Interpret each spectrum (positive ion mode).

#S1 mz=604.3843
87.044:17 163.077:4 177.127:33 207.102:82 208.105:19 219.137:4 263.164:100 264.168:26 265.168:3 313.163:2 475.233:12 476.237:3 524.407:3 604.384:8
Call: Likely Cc1cc(CCC(=O)OCCOCCOCCOC(=O)CCc2cc(C)c(O)c(C(C)(C)C)c2)cc(C(C)(C)C)c1O (C34H50O8, [M+NH4]+). Likely class: Benzene and substituted derivatives. Estimated probability 0.74. Retention time: 322 s.
Peak formulas, by exact mass: 604.384 C34H54NO8+ precursor; 475.233 C26H35O8+; 263.164 C16H23O3+; 207.102 C12H15O3+; 177.127 C12H17O+; 87.044 C4H7O2+
Structure candidates for C34H50O8 [M+NH4]+, most likely first: Cc1cc(CCC(=O)OCCOCCOCCOC(=O)CCc2cc(C)c(O)c(C(C)(C)C)c2)cc(C(C)(C)C)c1O 74%; Cc1cc(O)c(C(C)(C)C)cc1CCC(=O)OCCOCCOCCOC(=O)CCc1cc(C(C)(C)C)c(O)cc1C 5%; not listed 21%

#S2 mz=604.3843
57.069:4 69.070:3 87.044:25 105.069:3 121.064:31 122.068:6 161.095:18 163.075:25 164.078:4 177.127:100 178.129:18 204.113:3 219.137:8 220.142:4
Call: Likely Cc1cc(CCC(=O)OCCOCCOCCOC(=O)CCc2cc(C)c(O)c(C(C)(C)C)c2)cc(C(C)(C)C)c1O (C34H50O8, [M+NH4]+). Likely class: Benzene and substituted derivatives. Estimated probability 0.71. Retention time: 322 s.
Peak formulas, by exact mass: 219.137 C14H19O2+; 177.127 C12H17O+; 163.075 C10H11O2+; 161.095 C11H13O+; 121.064 C8H9O+; 87.044 C4H7O2+; 57.069 C4H9+
Structure candidates for C34H50O8 [M+NH4]+, most likely first: Cc1cc(CCC(=O)OCCOCCOCCOC(=O)CCc2cc(C)c(O)c(C(C)(C)C)c2)cc(C(C)(C)C)c1O 71%; Cc1cc(CCC(=O)OCCOCCOCCOC(=O)CCc2cc(C)c(O)c(C(C)(C)C)c2)cc(CC(C)C)c1O 3%; not listed 26%

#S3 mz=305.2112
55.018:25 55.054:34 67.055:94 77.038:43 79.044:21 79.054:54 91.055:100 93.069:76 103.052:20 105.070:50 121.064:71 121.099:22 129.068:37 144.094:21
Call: C19H29O3+; most likely C19H28O3 as [M+H]+. No structure assigned. Estimated probability 0.88. Retention time: 323 s.
Peak formulas, by exact mass: 144.094 C11H12+•; 105.070 C8H9+; 93.069 C7H9+; 91.055 C7H7+; 79.054 C6H7+; 77.038 C6H5+; 67.055 C5H7+; 55.054 C4H7+; 55.018 C3H3O+
Structure candidates for C19H28O3 [M+H]+, most likely first: 19-Hydroxytestosterone, CC12CCC3C(CCC4=CC(=O)CCC43CO)C1CCC2O 31%; not listed 69%

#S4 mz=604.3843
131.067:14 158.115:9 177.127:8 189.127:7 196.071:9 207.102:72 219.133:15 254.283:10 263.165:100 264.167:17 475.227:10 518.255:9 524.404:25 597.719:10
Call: [M+NH4]+ of C34H50O8; best candidate, uncertain: Cc1cc(CCC(=O)OCCOCCOCCOC(=O)CCc2cc(C)c(O)c(C(C)(C)C)c2)cc(C(C)(C)C)c1O. Likely class: Benzene and substituted derivatives. Estimated probability 0.63. Retention time: 324 s.
Peak formulas, by exact mass: 263.165 C16H23O3+; 254.283 C17H36N+; 207.102 C12H15O3+; 189.127 C13H17O+; 177.127 C12H17O+
Structure candidates for C34H50O8 [M+NH4]+, most likely first: Cc1cc(CCC(=O)OCCOCCOCCOC(=O)CCc2cc(C)c(O)c(C(C)(C)C)c2)cc(C(C)(C)C)c1O 63%; not listed 37%

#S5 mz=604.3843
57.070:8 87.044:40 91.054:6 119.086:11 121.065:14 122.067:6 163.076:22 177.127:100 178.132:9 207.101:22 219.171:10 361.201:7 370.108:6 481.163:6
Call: C34H54NO8+; most likely C34H50O8 as [M+NH4]+. No structure assigned. Likely class: Benzene and substituted derivatives. Estimated probability 0.90. Retention time: 324 s.
Peak formulas, by exact mass: 361.201 C21H29O5+; 207.101 C12H15O3+; 177.127 C12H17O+; 163.076 C10H11O2+; 121.065 C8H9O+; 119.086 C9H11+; 91.054 C7H7+; 87.044 C4H7O2+; 57.070 C4H9+
Structure candidates for C34H50O8 [M+NH4]+, most likely first: Cc1cc(CCC(=O)OCCOCCOCCOC(=O)CCc2cc(C)c(O)c(C(C)(C)C)c2)cc(C(C)(C)C)c1O 30%; Cc1cc(O)c(C(C)(C)C)cc1CCC(=O)OCCOCCOCCOC(=O)CCc1cc(C(C)(C)C)c(O)cc1C 3%; CCCCc1cc(CCC(=O)OCCOCCOCCOC(=O)CCc2cc(C)c(O)c(CCCC)c2)cc(C)c1O 3%; not listed 64%

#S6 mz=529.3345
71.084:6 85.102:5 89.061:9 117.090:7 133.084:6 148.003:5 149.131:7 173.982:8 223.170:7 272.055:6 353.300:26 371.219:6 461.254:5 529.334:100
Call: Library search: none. No confident formula. Losses from the precursor: C6H8O6 to 353.300. Low-mass fragments fit 85.102 C6H13+. Retention time: 325 s.

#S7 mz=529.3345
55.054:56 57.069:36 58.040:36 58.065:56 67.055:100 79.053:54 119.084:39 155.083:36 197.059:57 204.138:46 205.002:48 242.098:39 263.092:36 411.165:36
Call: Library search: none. No confident formula. Low-mass fragments fit 67.055 C5H7+, 58.065 C3H8N+, 57.069 C4H9+, 55.054 C4H7+. Retention time: 325 s.

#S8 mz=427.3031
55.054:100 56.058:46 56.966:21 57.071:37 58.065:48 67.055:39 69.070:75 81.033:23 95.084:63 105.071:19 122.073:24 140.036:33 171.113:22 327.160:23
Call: Best ion formula, uncertain: C22H44NaO6+. A better scan would help confirm this. Estimated probability 0.72. Retention time: 327 s.
Peak formulas, by exact mass: 122.073 C8H10O+•; 81.033 C5H5O+; 69.070 C5H9+; 67.055 C5H7+; 57.071 C4H9+; 55.054 C4H7+
Structure candidates for C22H44O6 [M+Na]+, most likely first: 2-hexadecoxy-6-(hydroxymethyl)oxane-3,4,5-triol, CCCCCCCCCCCCCCCCOC1OC(CO)C(O)C(O)C1O 29%; not listed 71%

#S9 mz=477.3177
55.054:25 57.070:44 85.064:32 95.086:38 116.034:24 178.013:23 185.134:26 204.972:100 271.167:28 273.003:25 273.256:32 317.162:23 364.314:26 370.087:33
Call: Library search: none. No confident formula. Low-mass fragments fit 116.034 C4H6NO3+, 95.086 C7H11+, 57.070 C4H9+, 55.054 C4H7+. Retention time: 327 s.

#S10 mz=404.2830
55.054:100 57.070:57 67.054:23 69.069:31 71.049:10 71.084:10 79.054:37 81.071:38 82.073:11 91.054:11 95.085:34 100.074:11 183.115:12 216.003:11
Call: Best ion formula, uncertain: C21H42NO4S+. Estimated probability 0.80. Retention time: 328 s.
Peak formulas, by exact mass: 95.085 C7H11+; 91.054 C7H7+; 81.071 C6H9+; 79.054 C6H7+; 71.049 C4H7O+; 69.069 C5H9+; 67.054 C5H7+; 57.070 C4H9+; 55.054 C4H7+

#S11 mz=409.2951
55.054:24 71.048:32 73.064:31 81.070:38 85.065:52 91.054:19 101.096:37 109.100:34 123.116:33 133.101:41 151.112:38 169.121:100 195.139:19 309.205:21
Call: C24H41O5+; most likely C24H40O5 as [M+H]+. No structure assigned. Estimated probability 0.85. Retention time: 329 s.
Peak formulas, by exact mass: 309.205 C18H29O4+; 169.121 C10H17O2+; 151.112 C10H15O+; 133.101 C10H13+; 123.116 C9H15+; 101.096 C6H13O+; 91.054 C7H7+; 85.065 C5H9O+; 81.070 C6H9+; 73.064 C4H9O+; 71.048 C4H7O+; 55.054 C4H7+
Structure candidates for C24H40O5 [M+H]+, most likely first: Butaprost, CCCC1(C(O)CC=CC2C(O)CC(=O)C2CCCCCCC(=O)OC)CCC1 12%; OC1C2(CCCC13COC(C1CCCCC1)OC3)COC(C1CCCCC1)OC2 4%; not listed 84%

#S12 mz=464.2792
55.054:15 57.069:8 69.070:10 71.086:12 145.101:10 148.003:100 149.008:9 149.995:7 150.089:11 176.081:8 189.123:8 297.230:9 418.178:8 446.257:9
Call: Best ion formula, uncertain: C24H43NNaO4S+. A better scan would help confirm this. Estimated probability 0.88. Retention time: 333 s.
Peak formulas, by exact mass: 150.089 C7H13NNaO+; 145.101 C11H13+; 71.086 C5H11+; 69.070 C5H9+; 55.054 C4H7+

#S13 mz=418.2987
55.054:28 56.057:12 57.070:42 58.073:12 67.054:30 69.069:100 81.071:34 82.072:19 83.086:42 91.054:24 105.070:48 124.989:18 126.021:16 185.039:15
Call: Best ion formula, uncertain: C22H44NO4S+. Estimated probability 0.54. Retention time: 333 s.
Peak formulas, by exact mass: 105.070 C8H9+; 91.054 C7H7+; 83.086 C6H11+; 81.071 C6H9+; 69.069 C5H9+; 67.054 C5H7+; 57.070 C4H9+; 55.054 C4H7+

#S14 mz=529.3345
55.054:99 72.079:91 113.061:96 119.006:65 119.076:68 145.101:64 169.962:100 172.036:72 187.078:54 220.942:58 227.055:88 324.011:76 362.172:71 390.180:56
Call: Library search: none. No confident formula. Low-mass fragments fit 145.101 C11H13+, 55.054 C4H7+. Retention time: 334 s.

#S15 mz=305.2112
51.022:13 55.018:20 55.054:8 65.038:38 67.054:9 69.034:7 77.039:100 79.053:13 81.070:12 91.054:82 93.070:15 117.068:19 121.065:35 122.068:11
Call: C19H29O3+; most likely C19H28O3 as [M+H]+. No structure assigned. Estimated probability 0.84. Retention time: 334 s.
Peak formulas, by exact mass: 121.065 C8H9O+; 93.070 C7H9+; 91.054 C7H7+; 81.070 C6H9+; 77.039 C6H5+; 69.034 C4H5O+; 67.054 C5H7+; 65.038 C5H5+; 55.054 C4H7+; 55.018 C3H3O+; 51.022 C4H3+

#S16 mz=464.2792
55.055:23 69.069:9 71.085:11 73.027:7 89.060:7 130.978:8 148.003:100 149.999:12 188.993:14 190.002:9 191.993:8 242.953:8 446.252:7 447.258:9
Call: Best ion formula, uncertain: C24H43NNaO4S+. A better scan would help confirm this. Retention time: 334 s.

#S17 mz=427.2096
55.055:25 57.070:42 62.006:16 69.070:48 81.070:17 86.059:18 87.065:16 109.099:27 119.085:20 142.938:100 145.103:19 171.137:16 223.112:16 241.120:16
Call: Best ion formula, uncertain: C23H32NaO6+. Estimated probability 0.79. Retention time: 347 s.
Peak formulas, by exact mass: 241.120 C14H18NaO2+; 223.112 C16H15O+; 171.137 C10H19O2+; 119.085 C9H11+; 81.070 C6H9+; 69.070 C5H9+; 57.070 C4H9+; 55.055 C4H7+

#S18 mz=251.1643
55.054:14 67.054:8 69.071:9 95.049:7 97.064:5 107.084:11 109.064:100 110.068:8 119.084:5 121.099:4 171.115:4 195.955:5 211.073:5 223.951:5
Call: C15H23O3+; most likely C15H22O3 as [M+H]+. No structure assigned. Estimated probability 0.83. Retention time: 348 s.
Peak formulas, by exact mass: 109.064 C7H9O+; 97.064 C6H9O+; 95.049 C6H7O+; 67.054 C5H7+; 55.054 C4H7+

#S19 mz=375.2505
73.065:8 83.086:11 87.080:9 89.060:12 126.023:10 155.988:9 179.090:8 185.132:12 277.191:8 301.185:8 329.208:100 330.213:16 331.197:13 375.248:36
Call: Best ion formula, uncertain: C21H36NaO4+. Estimated probability 0.59. Retention time: 351 s.
Peak formulas, by exact mass: 375.248 C21H36NaO4+ precursor; 329.208 C19H30NaO3+ loss of C2H6O; 185.132 C14H17+; 87.080 C5H11O+; 83.086 C6H11+; 73.065 C4H9O+
Structure candidates for C21H36O4 [M+Na]+, most likely first: CCCCCC(C)(O)C=CC1CCC(=O)C1CCCCCCC(=O)O 13%; not listed 87%

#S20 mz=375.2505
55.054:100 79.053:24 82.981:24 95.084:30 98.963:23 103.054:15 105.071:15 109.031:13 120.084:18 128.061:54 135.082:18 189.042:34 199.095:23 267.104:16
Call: Best ion formula, uncertain: C21H36NaO4+. Estimated probability 0.63. Retention time: 352 s.
Peak formulas, by exact mass: 128.061 C10H8+•; 105.071 C8H9+; 103.054 C8H7+; 79.053 C6H7+; 55.054 C4H7+

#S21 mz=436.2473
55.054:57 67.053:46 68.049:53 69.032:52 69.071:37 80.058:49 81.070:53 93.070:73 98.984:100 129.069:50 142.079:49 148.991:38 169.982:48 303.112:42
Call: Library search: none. No confident formula. Low-mass fragments fit 129.069 C10H9+, 93.070 C7H9+, 81.070 C6H9+, 68.049 C4H6N+, 55.054 C4H7+. Retention time: 353 s.

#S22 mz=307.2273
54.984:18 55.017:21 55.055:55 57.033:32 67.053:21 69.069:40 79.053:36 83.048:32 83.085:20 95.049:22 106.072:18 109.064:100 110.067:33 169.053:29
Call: Best ion formula, uncertain: C19H31O3+. Estimated probability 0.81. Retention time: 356 s.
Peak formulas, by exact mass: 109.064 C7H9O+; 95.049 C6H7O+; 83.085 C6H11+; 79.053 C6H7+; 69.069 C5H9+; 67.053 C5H7+; 57.033 C3H5O+; 55.055 C4H7+

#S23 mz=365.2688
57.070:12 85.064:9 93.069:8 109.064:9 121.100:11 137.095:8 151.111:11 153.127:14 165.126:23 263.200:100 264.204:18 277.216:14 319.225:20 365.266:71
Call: Best ion formula, uncertain: C22H37O4+. Estimated probability 0.81. Retention time: 358 s.
Peak formulas, by exact mass: 365.266 C22H37O4+ precursor; 319.225 C20H31O3+ loss of C2H6O; 277.216 C18H29O2+ loss of C4H8O2; 263.200 C17H27O2+; 153.127 C10H17O+; 151.111 C10H15O+; 137.095 C9H13O+; 121.100 C9H13+; 109.064 C7H9O+; 93.069 C7H9+; 85.064 C5H9O+; 57.070 C4H9+
Structure candidates for C22H36O4 [M+H]+, most likely first: CCC(C)C(=O)OCCCC(=O)OC1(C(C)C)C2CC3CC(C2)CC1C3 13%; 2-hydroxy-5-methoxy-3-pentadecyl[1,4]benzoquinone, CCCCCCCCCCCCCCCC1=C(O)C(=O)C=C(OC)C1=O 4%; CCCC(C)C1(OC(=O)COC(=O)C(C)CC)C2CC3CC(C2)CC1C3 4%; CCC(C)C(=O)OCC(=O)OC1(C(CC)CC)C2CC3CC(C2)CC1C3 3%; not listed 76%

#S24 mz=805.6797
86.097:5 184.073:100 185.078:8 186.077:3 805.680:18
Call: Best ion formula, uncertain: C45H94N2O7P+. Estimated probability 0.74. Retention time: 361 s.
Peak formulas, by exact mass: 805.680 C45H94N2O7P+ precursor; 184.073 C5H15NO4P+; 86.097 C5H12N+

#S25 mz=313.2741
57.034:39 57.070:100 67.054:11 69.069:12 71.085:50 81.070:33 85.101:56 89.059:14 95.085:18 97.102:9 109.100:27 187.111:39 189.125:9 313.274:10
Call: Likely the lipid MG 16:0 (C19H38O4, [M+H-H2O]+). Estimated probability 0.88. Retention time: 363 s.
Peak formulas, by exact mass: 313.274 C19H37O3+ precursor; 97.102 C7H13+; 95.085 C7H11+; 85.101 C6H13+; 81.070 C6H9+; 71.085 C5H11+; 69.069 C5H9+; 67.054 C5H7+; 57.070 C4H9+; 57.034 C3H5O+

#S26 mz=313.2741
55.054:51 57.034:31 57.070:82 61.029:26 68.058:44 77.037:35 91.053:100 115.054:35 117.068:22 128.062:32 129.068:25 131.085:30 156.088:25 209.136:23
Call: Best ion formula, uncertain: C19H37O3+. Retention time: 363 s.

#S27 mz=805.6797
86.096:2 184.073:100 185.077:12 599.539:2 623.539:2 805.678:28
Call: Best ion formula, uncertain: C45H94N2O7P+. Estimated probability 0.74. Retention time: 364 s.
Peak formulas, by exact mass: 805.678 C45H94N2O7P+ precursor; 184.073 C5H15NO4P+

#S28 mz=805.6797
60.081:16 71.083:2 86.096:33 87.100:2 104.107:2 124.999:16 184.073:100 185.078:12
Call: Best ion formula, uncertain: C45H94N2O7P+. Estimated probability 0.74. Retention time: 366 s.
Peak formulas, by exact mass: 184.073 C5H15NO4P+; 124.999 C2H6O4P+; 86.096 C5H12N+; 60.081 C3H10N+

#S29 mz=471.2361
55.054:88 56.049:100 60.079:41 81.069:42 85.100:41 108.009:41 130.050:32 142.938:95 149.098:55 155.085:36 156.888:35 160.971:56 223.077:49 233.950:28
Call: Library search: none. No confident formula. Low-mass fragments fit 155.085 C12H11+, 130.050 C5H8NO3+, 56.049 C3H6N+, 55.054 C4H7+. Retention time: 366 s.

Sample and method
Organism or sample type: Tunicata
MS platform: 6545 Q-TOF LC/MS
Preparation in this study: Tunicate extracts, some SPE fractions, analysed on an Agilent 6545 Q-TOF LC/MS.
Material: tunicate
Method: Agilent 6545 Q-TOF LC/MS
Data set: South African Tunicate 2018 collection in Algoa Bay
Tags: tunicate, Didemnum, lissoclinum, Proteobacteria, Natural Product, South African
